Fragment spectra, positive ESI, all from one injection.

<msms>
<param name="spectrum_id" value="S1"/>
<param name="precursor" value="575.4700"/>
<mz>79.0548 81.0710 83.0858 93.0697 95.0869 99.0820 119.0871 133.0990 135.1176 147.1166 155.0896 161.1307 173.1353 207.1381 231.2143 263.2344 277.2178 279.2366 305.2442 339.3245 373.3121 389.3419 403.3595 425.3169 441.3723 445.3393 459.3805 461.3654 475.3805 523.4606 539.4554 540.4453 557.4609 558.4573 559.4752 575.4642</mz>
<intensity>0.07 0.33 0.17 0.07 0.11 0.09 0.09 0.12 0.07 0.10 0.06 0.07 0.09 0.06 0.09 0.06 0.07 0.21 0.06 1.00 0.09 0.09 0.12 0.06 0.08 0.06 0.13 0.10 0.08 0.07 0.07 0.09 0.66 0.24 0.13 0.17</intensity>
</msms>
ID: Composition C36H63O5+; not identified further. A better scan would help confirm this. It comes off at 7.1 min.

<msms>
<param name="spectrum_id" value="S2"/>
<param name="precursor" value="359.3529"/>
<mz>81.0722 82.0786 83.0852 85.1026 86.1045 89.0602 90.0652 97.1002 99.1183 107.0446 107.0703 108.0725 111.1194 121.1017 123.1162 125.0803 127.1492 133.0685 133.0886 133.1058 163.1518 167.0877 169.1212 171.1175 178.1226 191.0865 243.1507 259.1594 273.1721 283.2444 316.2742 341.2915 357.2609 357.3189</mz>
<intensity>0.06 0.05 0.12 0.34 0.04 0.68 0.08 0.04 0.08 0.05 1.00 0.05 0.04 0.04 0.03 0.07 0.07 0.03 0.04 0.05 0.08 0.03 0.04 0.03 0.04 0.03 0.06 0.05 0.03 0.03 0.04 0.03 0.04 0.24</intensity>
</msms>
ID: Best ion formula, uncertain: C22H47O3+. A better scan would help confirm this. It comes off at 7.5 min.
Peak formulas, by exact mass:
m/z 83.0852 C6H11+
m/z 107.0703 C4H11O3+
m/z 121.1017 C9H13+
m/z 127.1492 C9H19+
Candidates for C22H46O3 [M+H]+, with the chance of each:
2-(2-octadecoxyethoxy)ethanol, CCCCCCCCCCCCCCCCCCOCCOCCO 0.11
2-methoxy-3-octadecoxypropan-1-ol, CCCCCCCCCCCCCCCCCCOCC(CO)OC 0.10
2-[2-(16-methylheptadecoxy)ethoxy]ethanol, CC(C)CCCCCCCCCCCCCCCOCCOCCO 0.06
1-methoxy-3-octadecoxypropan-2-ol, CCCCCCCCCCCCCCCCCCOCC(O)COC 0.06
something else 0.67

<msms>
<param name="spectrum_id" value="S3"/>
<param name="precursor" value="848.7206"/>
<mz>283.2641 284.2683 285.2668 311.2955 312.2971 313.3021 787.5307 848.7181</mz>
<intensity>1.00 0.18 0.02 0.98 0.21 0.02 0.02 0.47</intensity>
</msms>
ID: [M+NH4]+ of C48H94O10; a weak lead is CCCCCCCCCCCCCCCCCC(=O)OCCOCCOCCOCCOCCOCCOCCOC(=O)CCCCCCCCCCCCCCC or something close to it. Class: Glycerolipids. It comes off at 7.5 min.
Peak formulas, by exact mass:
m/z 283.2641 C18H35O2+
m/z 311.2955 C20H39O2+
m/z 848.7181 precursor
Candidates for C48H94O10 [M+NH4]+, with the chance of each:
CCCCCCCCCCCCCCCCCC(=O)OCCOCCOCCOCCOCCOCCOCCOC(=O)CCCCCCCCCCCCCCC 0.44
something else 0.56

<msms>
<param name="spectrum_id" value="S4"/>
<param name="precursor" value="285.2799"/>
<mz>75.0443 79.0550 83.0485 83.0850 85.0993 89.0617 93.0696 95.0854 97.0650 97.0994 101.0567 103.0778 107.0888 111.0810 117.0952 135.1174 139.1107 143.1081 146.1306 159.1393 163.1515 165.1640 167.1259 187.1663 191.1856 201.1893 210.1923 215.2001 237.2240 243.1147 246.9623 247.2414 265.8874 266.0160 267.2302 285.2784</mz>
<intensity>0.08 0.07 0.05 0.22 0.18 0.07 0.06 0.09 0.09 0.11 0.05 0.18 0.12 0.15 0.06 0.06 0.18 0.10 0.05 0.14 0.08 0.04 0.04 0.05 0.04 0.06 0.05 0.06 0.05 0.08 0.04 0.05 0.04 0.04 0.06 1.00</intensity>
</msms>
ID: Composition C18H37O2+; not identified further. It comes off at 7.2 min.

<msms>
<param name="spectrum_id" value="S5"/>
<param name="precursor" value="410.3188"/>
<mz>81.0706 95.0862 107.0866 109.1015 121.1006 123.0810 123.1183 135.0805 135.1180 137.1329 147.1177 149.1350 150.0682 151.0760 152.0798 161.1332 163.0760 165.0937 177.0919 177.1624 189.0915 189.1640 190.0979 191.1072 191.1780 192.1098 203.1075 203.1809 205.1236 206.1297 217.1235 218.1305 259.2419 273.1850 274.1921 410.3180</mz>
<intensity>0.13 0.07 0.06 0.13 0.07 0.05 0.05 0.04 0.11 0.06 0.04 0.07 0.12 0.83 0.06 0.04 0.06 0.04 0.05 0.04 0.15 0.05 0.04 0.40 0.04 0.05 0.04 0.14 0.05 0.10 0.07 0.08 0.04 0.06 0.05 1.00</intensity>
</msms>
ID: Low-mass fragments fit 137.1329 C10H17+, 123.0810 C8H11O+, 109.1015 C8H13+, 95.0862 C7H11+, 81.0706 C6H9+. It comes off at 7.7 min.

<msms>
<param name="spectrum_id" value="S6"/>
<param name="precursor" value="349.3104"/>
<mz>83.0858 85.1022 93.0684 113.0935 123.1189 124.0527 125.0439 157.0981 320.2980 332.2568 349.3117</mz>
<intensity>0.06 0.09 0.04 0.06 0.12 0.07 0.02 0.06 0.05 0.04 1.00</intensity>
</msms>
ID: Low-mass fragments fit 83.0858 C6H11+. It comes off at 7.5 min.

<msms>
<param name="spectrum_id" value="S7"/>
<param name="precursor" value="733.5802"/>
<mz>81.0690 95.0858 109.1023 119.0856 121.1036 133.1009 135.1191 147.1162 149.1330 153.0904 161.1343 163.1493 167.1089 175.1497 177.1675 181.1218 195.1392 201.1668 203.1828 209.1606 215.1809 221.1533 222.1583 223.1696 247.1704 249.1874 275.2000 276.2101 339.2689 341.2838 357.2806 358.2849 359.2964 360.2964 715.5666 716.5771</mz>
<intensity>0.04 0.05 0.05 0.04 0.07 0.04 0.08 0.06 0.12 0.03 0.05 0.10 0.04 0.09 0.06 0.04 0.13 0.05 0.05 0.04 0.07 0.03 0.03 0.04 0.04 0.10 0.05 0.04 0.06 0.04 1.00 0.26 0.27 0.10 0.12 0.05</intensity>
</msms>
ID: Best ion formula, uncertain: C48H77O5+. It comes off at 7.7 min.
Peak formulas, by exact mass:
m/z 95.0858 C7H11+
m/z 109.1023 C8H13+
m/z 119.0856 C9H11+
m/z 149.1330 C11H17+
m/z 163.1493 C12H19+
m/z 195.1392 C12H19O2+
m/z 215.1809 C16H23+
m/z 223.1696 C14H23O2+
m/z 247.1704 C16H23O2+
m/z 339.2689 C24H35O+
m/z 341.2838 C24H37O+
m/z 357.2806 C24H37O2+
m/z 359.2964 C24H39O2+
m/z 715.5666 C48H75O4+ (loss of H2O)
Candidates, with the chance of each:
CCC=CCC=CCC=CCC=CCC=CCCCCCCCC(=O)OC1CCC2(C)C(CCC3C2CC(O)C2(C)C(C(C)CCC(=O)O)CCC32)C1 as [M+H]+ 0.09
CC(CCC(=O)O)C1CCC2C3CCC4CC(OC(=O)CCC(C)C5CCC6C7CCC8CC(O)CCC8(C)C7CC(O)C56C)CCC4(C)C3CCC12C as [M+H-H2O]+ 0.08
CC(CCC(=O)OC1CCC2(C)C(C1)CC(O)C1C2CCC2(C)C(C(C)CCC(=O)O)CCC12)C1CCC2C3C(O)CC4CCCCC4(C)C3CCC12C as [M+H-H2O]+ 0.05
CC(CCC(=O)OC1CCC2(C)C(CCC3C2CC(O)C2(C)C(C(C)CCC(=O)O)CCC32)C1)C1CCC2C3CCC4CC(O)CCC4(C)C3CCC12C as [M+H-H2O]+ 0.05
CC(CCC(=O)OC1CCC2(C)C(C1)CC(O)C1C2CCC2(C)C(C(C)CCC(=O)O)CCC12)C1CCC2C3CCC4CC(O)CCC4(C)C3CCC12C as [M+H-H2O]+ (in silico) 0.04
something else 0.69

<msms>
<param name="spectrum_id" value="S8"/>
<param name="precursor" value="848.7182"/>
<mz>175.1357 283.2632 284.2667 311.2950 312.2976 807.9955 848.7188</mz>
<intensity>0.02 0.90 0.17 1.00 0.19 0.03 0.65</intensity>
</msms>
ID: [M+NH4]+ of C48H94O10; a weak lead is CCCCCCCCCCCCCCCCCC(=O)OCCOCCOCCOCCOCCOCCOCCOC(=O)CCCCCCCCCCCCCCC or something close to it. Class: Glycerolipids. It comes off at 7.4 min.
Peak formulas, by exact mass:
m/z 283.2632 C18H35O2+
m/z 311.2950 C20H39O2+
m/z 848.7188 precursor
Candidates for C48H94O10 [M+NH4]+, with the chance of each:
CCCCCCCCCCCCCCCCCC(=O)OCCOCCOCCOCCOCCOCCOCCOC(=O)CCCCCCCCCCCCCCC 0.44
something else 0.56

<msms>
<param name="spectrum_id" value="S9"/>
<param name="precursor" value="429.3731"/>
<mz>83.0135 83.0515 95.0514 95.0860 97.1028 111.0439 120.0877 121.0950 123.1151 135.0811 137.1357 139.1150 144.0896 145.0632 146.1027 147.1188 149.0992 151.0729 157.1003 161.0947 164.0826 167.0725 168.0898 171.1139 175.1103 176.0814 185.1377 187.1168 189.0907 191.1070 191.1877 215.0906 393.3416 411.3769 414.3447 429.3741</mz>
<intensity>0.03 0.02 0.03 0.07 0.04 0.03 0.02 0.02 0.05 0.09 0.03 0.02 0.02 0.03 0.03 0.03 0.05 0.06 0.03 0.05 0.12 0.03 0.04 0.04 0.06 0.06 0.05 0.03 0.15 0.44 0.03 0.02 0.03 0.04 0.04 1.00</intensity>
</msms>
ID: Best ion formula, uncertain: C29H49O2+. It comes off at 7.6 min.
Peak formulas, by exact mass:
m/z 83.0135 C4H3O2+
m/z 95.0860 C7H11+
m/z 111.0439 C6H7O2+
m/z 135.0811 C9H11O+
m/z 189.0907 C12H13O2+
m/z 191.1070 C12H15O2+
m/z 429.3741 precursor

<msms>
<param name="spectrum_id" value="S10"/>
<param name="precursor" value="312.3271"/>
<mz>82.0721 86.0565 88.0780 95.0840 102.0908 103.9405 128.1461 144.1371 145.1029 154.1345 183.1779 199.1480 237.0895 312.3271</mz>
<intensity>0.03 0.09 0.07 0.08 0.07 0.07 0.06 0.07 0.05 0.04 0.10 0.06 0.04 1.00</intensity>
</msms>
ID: Best ion formula, uncertain: C20H42NO+. A better scan would help confirm this. It comes off at 7.4 min.

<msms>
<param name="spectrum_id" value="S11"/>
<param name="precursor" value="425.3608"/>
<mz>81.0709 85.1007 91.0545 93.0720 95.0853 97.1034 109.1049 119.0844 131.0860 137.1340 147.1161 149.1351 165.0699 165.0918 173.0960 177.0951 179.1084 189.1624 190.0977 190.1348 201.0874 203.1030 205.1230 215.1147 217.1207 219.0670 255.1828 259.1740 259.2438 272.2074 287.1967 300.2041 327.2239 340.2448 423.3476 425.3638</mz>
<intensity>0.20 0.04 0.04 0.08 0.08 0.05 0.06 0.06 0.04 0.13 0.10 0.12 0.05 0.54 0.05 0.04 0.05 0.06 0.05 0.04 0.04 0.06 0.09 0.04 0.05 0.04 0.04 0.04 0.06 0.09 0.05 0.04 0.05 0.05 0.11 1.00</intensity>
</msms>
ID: Low-mass fragments fit 165.0918 C10H13O2+, 131.0860 C10H11+, 95.0853 C7H11+, 91.0545 C7H7+. It comes off at 7.3 min.

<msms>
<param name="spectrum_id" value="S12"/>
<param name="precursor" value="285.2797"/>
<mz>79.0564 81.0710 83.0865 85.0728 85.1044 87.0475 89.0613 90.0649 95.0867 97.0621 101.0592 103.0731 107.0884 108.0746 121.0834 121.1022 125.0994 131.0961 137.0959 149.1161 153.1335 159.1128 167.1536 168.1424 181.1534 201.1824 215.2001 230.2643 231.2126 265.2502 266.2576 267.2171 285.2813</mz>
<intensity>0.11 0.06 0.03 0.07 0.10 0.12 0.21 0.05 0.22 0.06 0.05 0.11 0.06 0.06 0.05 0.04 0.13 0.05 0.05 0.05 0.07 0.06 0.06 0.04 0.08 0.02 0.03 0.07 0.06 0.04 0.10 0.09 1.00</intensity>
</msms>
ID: Best ion formula, uncertain: C18H37O2+. It comes off at 7.2 min.

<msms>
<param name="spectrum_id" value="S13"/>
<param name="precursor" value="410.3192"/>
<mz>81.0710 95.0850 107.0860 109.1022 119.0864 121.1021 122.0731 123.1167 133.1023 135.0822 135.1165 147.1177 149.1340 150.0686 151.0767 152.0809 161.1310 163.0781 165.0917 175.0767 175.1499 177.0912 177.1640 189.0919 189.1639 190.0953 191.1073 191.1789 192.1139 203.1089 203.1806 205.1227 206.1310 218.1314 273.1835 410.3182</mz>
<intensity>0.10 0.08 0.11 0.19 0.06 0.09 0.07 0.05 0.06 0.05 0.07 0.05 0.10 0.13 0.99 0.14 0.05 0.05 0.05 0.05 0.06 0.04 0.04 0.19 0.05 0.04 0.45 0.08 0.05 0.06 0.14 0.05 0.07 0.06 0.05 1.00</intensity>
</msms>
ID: Low-mass fragments fit 133.1023 C10H13+, 121.1021 C9H13+, 119.0864 C9H11+, 107.0860 C8H11+. It comes off at 7.6 min.

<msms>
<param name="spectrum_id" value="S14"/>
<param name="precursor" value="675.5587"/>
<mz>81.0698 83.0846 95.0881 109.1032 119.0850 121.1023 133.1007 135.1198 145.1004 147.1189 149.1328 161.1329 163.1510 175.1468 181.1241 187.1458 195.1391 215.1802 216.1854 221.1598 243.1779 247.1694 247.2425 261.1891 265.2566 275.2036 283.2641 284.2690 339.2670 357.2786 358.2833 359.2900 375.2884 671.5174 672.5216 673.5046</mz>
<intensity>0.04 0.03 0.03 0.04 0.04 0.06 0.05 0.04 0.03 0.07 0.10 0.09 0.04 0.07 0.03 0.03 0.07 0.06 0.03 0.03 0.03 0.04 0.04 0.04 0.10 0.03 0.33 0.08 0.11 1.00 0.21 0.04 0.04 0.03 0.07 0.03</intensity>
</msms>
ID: Best ion formula, uncertain: C42H75O6+. A better scan would help confirm this. It comes off at 7.7 min.
Peak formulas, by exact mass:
m/z 81.0698 C6H9+
m/z 119.0850 C9H11+
m/z 121.1023 C9H13+
m/z 133.1007 C10H13+
m/z 149.1328 C11H17+
m/z 161.1329 C12H17+
m/z 195.1391 C12H19O2+
m/z 215.1802 C16H23+
m/z 283.2641 C18H35O2+
m/z 357.2786 C24H37O2+

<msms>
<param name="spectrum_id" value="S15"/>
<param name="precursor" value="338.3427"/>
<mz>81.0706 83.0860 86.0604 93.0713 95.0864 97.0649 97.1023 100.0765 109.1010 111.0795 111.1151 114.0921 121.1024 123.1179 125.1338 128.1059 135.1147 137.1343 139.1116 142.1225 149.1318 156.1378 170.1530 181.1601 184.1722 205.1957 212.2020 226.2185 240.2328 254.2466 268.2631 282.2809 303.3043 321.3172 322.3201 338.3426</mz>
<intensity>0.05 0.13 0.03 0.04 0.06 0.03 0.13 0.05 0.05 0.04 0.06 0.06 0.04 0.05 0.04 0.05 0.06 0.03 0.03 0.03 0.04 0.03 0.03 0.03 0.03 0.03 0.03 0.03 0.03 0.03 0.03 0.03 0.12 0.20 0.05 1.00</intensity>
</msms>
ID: Tentatively the lipid FA 22:1 amide (C22H43NO, [M+H]+). It comes off at 7.3 min.
Peak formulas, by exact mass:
m/z 81.0706 C6H9+
m/z 83.0860 C6H11+
m/z 86.0604 C4H8NO+
m/z 95.0864 C7H11+
m/z 97.0649 C6H9O+
m/z 97.1023 C7H13+
m/z 100.0765 C5H10NO+
m/z 109.1010 C8H13+
m/z 114.0921 C6H12NO+
m/z 121.1024 C9H13+
m/z 123.1179 C9H15+
m/z 125.1338 C9H17+
m/z 139.1116 C9H15O+ (loss of C13H29N)
m/z 142.1225 C8H16NO+ (loss of C14H28)
m/z 156.1378 C9H18NO+ (loss of C13H26)
m/z 181.1601 C12H21O+ (loss of C10H23N)
m/z 212.2020 C13H26NO+ (loss of C9H18)
m/z 240.2328 C15H30NO+ (loss of C7H14)
m/z 282.2809 C18H36NO+ (loss of C4H8)
m/z 321.3172 C22H41O+ (loss of NH3)
m/z 338.3426 precursor

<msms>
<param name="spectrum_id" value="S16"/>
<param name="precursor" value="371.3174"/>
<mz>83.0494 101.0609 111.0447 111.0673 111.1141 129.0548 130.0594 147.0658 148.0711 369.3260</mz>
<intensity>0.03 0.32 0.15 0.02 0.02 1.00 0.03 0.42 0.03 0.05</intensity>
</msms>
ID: Ion C22H43O4+, likely [M+H]+ of C22H42O4; structure open. Class: Fatty Acyls. A better scan would help confirm this. It comes off at 7.2 min.
Peak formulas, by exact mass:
m/z 101.0609 C5H9O2+
m/z 111.0447 C6H7O2+
m/z 129.0548 C6H9O3+
m/z 147.0658 C6H11O4+
Candidates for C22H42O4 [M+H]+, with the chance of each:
2-(2-hydroxyethoxy)ethyl (Z)-octadec-9-enoate, CCCCCCCCC=CCCCCCCCC(=O)OCCOCCO 0.45
something else 0.55

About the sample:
Organism: Homo sapiens
Instrument: maXis
Study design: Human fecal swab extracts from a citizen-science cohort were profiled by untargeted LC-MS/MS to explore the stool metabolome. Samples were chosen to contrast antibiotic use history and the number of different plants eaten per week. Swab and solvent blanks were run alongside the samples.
Material: feces (swab extract)
Extract: 90% ethanol
Title: AMG 500 09202016
Keywords: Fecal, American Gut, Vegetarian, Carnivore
